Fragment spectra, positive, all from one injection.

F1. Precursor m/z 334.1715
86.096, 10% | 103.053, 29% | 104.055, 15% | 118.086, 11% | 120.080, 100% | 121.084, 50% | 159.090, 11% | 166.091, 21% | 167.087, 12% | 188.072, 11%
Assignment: Fragments with one fitting formula: 120.080 C8H10N+, 118.086 C5H12NO2+, 86.096 C5H12N+. Formula: undetermined. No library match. RT = 1.0 min

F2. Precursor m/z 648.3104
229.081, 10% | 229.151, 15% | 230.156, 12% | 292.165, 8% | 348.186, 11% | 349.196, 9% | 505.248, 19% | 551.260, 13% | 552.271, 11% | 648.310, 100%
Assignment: Best ion formula, uncertain: C31H43N7NaO7+. Another ion of the same compound would help confirm this. Confidence 0.69. RT = 4.9 min.
Annotated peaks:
- 229.151 C9H22N2NaO3+
- 230.156 C7H21N5NaO2+
- 648.310 precursor

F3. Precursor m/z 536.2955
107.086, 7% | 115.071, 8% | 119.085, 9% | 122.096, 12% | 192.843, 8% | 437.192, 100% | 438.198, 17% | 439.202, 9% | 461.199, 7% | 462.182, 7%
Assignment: Fragments with one fitting formula: 122.096 C8H12N+, 107.086 C8H11+. Formula: undetermined. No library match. RT = 6.2 min

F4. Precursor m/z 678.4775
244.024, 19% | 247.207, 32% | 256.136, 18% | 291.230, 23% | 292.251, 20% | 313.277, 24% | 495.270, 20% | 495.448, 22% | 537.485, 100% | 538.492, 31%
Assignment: Best ion formula, uncertain: C35H68NO11+. RT = 7.3 min

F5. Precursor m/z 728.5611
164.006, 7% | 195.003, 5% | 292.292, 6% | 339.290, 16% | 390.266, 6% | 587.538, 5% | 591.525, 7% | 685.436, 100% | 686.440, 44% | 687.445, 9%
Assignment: Best ion formula, uncertain: C41H79NO7P+. Some main peaks are unassigned, so the spectrum may be mixed. RT = 9.1 min

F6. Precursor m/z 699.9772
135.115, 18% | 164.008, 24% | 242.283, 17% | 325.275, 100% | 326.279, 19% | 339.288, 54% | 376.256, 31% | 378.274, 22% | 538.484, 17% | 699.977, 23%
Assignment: Formula: undetermined. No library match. RT = 9.1 min

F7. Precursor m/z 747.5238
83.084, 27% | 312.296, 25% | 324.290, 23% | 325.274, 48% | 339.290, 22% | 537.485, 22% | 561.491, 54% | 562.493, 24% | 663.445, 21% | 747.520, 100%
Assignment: Formula: undetermined. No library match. RT = 9.5 min

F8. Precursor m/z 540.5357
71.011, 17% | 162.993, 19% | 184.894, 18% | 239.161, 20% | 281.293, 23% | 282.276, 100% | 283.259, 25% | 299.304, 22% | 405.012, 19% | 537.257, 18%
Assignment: Best ion formula, uncertain: C34H70NO3+. Some main peaks are unassigned, so the spectrum may be mixed. RT = 11.3 min

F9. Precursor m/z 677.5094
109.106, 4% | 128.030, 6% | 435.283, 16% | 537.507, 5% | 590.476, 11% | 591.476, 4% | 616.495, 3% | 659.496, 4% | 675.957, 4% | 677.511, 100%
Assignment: Best ion formula, uncertain: C37H70N2NaO7+. RT = 11.4 min

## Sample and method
Organism listed for the study: Homo sapiens
Acquired on: maXis
Preparation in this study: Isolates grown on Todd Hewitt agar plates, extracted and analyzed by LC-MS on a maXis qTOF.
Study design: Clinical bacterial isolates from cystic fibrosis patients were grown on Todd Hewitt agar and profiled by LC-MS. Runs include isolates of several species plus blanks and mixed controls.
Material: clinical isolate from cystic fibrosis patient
Medium: Todd Hewitt agar
Data set: CF Strains Todd Hewitt Agar
Keywords: Cystic fibrosis, bacterial isolates
Repository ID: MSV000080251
